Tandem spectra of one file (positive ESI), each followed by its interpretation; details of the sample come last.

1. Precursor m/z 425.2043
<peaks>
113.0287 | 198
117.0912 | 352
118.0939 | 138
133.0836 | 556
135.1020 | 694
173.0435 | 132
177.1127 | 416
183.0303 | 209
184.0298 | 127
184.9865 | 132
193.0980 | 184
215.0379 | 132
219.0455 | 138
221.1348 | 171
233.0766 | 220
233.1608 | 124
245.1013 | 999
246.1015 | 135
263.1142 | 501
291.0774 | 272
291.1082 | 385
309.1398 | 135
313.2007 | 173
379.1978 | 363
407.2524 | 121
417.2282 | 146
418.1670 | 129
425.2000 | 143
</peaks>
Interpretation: Ion formula probably C18H33O11+. A better scan would help confirm this. Confidence 0.65. It comes off at 3.4 min.
Annotated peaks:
117.0912 C6H13O2+
135.1020 C6H15O3+
173.0435 C7H9O5+
177.1127 C8H17O4+
183.0303 C8H7O5+
245.1013 C11H17O6+
263.1142 C11H19O7+
291.1082 C12H19O8+
313.2007 C17H29O5+
379.1978 C17H31O9+ (CH2O2 lost)
425.2000 precursor

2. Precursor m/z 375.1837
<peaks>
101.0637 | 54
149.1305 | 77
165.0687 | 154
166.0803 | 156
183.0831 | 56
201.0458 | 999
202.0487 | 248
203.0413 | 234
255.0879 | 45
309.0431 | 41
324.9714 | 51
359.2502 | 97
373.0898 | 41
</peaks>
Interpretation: [M+H]+ of C21H27ClN2O2, probably Hydroxyzine, OCCOCCN1CCN(C(c2ccccc2)c2ccc(Cl)cc2)CC1. Likely class: Benzene and substituted derivatives. A better scan would help confirm this. Confidence 0.79. It comes off at 4.1 min.
Annotated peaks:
255.0879 C12H16ClN2O2+
Chance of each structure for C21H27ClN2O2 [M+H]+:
Hydroxyzine, OCCOCCN1CCN(C(c2ccccc2)c2ccc(Cl)cc2)CC1, p=79%
something else, p=21%

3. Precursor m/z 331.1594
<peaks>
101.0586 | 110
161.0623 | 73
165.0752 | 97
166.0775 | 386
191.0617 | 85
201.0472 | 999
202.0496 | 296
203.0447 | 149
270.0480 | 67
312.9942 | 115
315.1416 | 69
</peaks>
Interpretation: Likely formula C19H23ClN2O ([M+H]+, ion C19H24ClN2O+). A better scan would help confirm this. Confidence 0.79. It comes off at 4.1 min.
Annotated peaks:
166.0775 C13H10+•
191.0617 C12H12Cl+
201.0472 C13H10Cl+
Chance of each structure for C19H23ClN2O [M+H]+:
2-[4-[(4-chlorophenyl)-phenylmethyl]piperazin-1-yl]ethanol, OCCN1CCN(C(c2ccccc2)c2ccc(Cl)cc2)CC1, p=11%
1-[4-[(4-chlorophenyl)-phenylmethyl]piperazin-1-yl]ethanol, CC(O)N1CCN(C(c2ccccc2)c2ccc(Cl)cc2)CC1, p=3%
something else, p=86%

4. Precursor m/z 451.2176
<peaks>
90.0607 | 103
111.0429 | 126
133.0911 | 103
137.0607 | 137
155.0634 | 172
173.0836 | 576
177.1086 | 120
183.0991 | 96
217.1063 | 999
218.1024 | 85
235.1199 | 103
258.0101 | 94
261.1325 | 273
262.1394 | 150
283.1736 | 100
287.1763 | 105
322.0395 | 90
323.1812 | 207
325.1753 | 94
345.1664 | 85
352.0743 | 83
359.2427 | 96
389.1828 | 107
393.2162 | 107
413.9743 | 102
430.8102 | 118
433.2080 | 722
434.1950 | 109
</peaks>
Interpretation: Likely formula C20H34O11 ([M+H]+, ion C20H35O11+). Likely class: Carboxylic acids and derivatives. A better scan would help confirm this. Confidence 0.92. It comes off at 3.6 min.
Annotated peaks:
137.0607 C8H9O2+
217.1063 C10H17O5+
261.1325 C12H21O6+
283.1736 C12H27O7+
389.1828 C18H29O9+ (C2H6O2 lost)
433.2080 C20H33O10+ (H2O lost)
Chance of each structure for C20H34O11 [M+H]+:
O=C(O)CCCCC(=O)OCCOCCOC(=O)CCCCC(=O)OCCOCCO (in silico), p=7%
O=C(CCCCC(=O)OCCOCCOC(=O)CCCCC(=O)OCCO)OCCO (in silico), p=5%
something else, p=88%

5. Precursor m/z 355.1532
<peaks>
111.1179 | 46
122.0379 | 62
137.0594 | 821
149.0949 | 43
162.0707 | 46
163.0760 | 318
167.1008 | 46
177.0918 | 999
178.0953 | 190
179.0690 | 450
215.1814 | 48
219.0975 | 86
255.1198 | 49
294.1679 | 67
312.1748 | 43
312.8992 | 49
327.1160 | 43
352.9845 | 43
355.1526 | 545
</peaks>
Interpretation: Likely formula C21H22O5 ([M+H]+, ion C21H23O5+). A better scan would help confirm this. Confidence 0.80. It comes off at 4.2 min.
Annotated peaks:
111.1179 C8H15+
137.0594 C8H9O2+
163.0760 C10H11O2+
177.0918 C11H13O2+
355.1526 precursor

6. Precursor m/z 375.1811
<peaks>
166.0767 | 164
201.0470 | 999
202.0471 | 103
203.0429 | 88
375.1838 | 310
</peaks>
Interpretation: [M+H]+ of C21H27ClN2O2, probably Hydroxyzine, OCCOCCN1CCN(C(c2ccccc2)c2ccc(Cl)cc2)CC1. A better scan would help confirm this. Confidence 0.79. It comes off at 4.1 min.
Annotated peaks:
201.0470 C13H10Cl+ (*C(c1ccccc1)c1ccc(Cl)cc1)
375.1838 precursor
Chance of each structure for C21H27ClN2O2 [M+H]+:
Hydroxyzine, OCCOCCN1CCN(C(c2ccccc2)c2ccc(Cl)cc2)CC1, p=79%
something else, p=21%

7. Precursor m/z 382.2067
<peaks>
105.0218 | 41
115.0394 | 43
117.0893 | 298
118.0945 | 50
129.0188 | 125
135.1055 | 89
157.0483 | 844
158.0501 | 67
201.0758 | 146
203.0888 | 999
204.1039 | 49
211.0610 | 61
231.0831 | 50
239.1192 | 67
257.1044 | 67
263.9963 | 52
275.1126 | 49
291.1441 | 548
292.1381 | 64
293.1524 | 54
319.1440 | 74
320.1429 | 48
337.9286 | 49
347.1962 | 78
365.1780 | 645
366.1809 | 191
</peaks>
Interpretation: Composition C16H32NO9+; not identified further. A better scan would help confirm this. It comes off at 4.0 min.

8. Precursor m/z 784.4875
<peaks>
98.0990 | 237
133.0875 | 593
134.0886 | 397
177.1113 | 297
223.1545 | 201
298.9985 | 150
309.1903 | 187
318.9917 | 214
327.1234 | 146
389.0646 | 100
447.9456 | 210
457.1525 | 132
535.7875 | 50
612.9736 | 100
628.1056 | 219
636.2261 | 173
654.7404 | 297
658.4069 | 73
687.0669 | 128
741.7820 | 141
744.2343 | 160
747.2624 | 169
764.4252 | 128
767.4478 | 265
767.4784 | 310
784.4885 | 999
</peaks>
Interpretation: Ion formula probably C34H74NO18+. A better scan would help confirm this. It comes off at 3.4 min.

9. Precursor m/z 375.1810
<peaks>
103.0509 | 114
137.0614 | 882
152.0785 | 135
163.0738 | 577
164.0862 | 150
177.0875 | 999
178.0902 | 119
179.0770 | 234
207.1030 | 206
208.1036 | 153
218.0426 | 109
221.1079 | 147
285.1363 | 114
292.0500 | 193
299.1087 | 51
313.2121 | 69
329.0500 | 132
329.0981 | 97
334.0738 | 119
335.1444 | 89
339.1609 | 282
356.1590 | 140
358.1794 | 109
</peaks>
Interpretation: Composition C21H27O6+; not identified further. A better scan would help confirm this. Some main peaks are unassigned, so the spectrum may be mixed. It comes off at 4.0 min.

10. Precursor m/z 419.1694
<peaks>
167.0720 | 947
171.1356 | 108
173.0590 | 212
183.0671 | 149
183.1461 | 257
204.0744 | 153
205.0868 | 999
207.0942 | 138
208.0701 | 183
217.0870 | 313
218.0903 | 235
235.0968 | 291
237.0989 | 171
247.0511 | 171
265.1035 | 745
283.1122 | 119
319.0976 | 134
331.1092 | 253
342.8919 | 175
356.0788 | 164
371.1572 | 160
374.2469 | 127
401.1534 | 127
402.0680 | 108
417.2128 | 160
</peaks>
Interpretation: [M+H]+ of C22H26O8; best candidate, uncertain: syringaresinol, COc1cc(C2OCC3C(c4cc(OC)c(O)c(OC)c4)OCC23)cc(OC)c1O. Some main peaks are unassigned, so the spectrum may be mixed. It comes off at 3.8 min.

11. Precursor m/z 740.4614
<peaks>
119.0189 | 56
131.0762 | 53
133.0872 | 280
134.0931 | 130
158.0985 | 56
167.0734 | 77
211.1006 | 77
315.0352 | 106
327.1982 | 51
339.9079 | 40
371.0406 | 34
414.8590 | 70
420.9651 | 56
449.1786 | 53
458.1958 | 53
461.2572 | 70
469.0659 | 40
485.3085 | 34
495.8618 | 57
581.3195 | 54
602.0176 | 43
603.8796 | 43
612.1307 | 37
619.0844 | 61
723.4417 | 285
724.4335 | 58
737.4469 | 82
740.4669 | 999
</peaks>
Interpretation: Ion formula probably C32H70NO17+. A better scan would help confirm this. Confidence 0.73. It comes off at 3.3 min.
Annotated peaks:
133.0872 C6H13O3+
167.0734 C12H9N+•
211.1006 C14H13NO+•
315.0352 C12H11O10+
461.2572 C19H41O12+
723.4417 C32H67O17+ (NH3 lost)
724.4335 C31H66NO17+ (CH4 lost)
740.4669 precursor

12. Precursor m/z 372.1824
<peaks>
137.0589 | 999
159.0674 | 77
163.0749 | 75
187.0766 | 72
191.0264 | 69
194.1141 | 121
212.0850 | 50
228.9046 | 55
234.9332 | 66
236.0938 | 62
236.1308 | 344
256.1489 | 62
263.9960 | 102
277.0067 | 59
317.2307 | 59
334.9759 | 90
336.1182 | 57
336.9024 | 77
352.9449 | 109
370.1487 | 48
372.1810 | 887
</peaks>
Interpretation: Ion formula probably C21H26NO5+. A better scan would help confirm this. Confidence 0.86. It comes off at 4.2 min.
Annotated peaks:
137.0589 C8H9O2+
163.0749 C10H11O2+
187.0766 C12H11O2+
236.0938 C12H14NO4+
372.1810 precursor

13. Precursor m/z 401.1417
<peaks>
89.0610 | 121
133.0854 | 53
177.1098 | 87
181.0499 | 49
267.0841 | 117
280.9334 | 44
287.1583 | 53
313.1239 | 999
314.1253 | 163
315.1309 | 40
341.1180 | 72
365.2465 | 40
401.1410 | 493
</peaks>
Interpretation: By mass alone: 89.0610 C4H9O2+. It comes off at 3.8 min.

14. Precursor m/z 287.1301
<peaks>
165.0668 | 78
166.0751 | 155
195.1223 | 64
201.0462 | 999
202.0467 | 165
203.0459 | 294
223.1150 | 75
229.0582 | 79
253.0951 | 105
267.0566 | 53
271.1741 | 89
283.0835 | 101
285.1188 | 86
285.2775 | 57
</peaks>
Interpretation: [M+H]+ of C17H19ClN2; best candidate, uncertain: 1-[(4-Chlorophenyl)phenylmethyl]piperazine, Clc1ccc(C(c2ccccc2)N2CCNCC2)cc1. A better scan would help confirm this. Confidence 0.66. It comes off at 4.1 min.
Annotated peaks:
201.0462 C13H10Cl+ (C4H10N2 lost)
Chance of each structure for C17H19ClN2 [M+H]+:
1-[(4-Chlorophenyl)phenylmethyl]piperazine, Clc1ccc(C(c2ccccc2)N2CCNCC2)cc1, p=66%
something else, p=34%

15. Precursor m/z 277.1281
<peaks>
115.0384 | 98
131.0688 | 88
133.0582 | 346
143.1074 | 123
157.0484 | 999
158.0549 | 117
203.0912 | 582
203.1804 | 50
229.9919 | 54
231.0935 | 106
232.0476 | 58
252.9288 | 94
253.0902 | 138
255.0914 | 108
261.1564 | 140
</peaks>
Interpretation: [M+H]+ of C12H20O7, probably Triethyl citrate, CCOC(=O)CC(O)(CC(=O)OCC)C(=O)OCC. Confidence 0.71. It comes off at 3.9 min.
Annotated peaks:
115.0384 C5H7O3+
143.1074 C8H15O2+
157.0484 C7H9O4+
203.0912 C9H15O5+ (C3H6O2 lost)
Chance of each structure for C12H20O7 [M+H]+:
Triethyl citrate, CCOC(=O)CC(O)(CC(=O)OCC)C(=O)OCC, p=71%
something else, p=29%

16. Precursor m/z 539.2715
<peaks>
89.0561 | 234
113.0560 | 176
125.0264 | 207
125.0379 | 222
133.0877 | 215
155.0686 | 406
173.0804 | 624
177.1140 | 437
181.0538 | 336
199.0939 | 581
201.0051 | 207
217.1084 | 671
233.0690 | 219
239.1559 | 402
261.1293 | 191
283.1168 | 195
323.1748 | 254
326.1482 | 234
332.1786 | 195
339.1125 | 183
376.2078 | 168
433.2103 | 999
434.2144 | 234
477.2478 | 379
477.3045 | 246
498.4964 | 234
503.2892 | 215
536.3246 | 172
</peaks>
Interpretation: Ion formula probably C24H43O13+. A better scan would help confirm this. Some main peaks are unassigned, so the spectrum may be mixed. It comes off at 3.8 min.

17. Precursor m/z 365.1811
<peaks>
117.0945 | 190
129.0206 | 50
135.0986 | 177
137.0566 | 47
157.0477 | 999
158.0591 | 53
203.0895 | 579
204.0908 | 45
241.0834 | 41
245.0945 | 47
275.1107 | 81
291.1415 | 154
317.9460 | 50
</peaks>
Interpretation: Composition C16H29O9+; not identified further. This ion alone may not settle the call. Some main peaks are unassigned, so the spectrum may be mixed. It comes off at 4.0 min.

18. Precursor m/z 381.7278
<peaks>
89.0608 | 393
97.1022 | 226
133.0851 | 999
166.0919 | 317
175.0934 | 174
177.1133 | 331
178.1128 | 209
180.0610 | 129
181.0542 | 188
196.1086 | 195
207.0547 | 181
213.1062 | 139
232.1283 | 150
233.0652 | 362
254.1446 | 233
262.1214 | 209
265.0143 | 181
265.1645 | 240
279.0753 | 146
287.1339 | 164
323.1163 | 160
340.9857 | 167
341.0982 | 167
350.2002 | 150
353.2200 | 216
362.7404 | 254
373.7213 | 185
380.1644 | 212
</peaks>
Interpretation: By mass alone: 97.1022 C7H13+, 89.0608 C4H9O2+. Often a marker: 89.0608 (polyethylene glycol unit); isomers are possible. It comes off at 3.3 min.

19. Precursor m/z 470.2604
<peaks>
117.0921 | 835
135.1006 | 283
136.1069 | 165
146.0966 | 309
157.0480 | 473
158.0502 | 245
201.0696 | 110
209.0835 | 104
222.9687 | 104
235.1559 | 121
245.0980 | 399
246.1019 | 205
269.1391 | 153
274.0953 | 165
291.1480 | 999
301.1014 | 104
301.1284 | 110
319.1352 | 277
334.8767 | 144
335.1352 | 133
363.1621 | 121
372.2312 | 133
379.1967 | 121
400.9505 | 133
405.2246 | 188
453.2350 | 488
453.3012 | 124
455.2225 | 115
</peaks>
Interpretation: Losses from the precursor: NH3 to 453.2350, C3H9NO2 to 379.1967. By mass alone: 146.0966 C10H12N+, 135.1006 C6H15O3+, 117.0921 C6H13O2+. It comes off at 4.2 min.

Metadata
Species: Homo sapiens
Acquired on: maXis
Preparation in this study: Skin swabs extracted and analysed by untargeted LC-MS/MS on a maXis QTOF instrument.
Material: skin swab
Clinical group: psoriasis
Dataset: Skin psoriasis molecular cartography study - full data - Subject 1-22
Keywords: Skin, Psoriasis
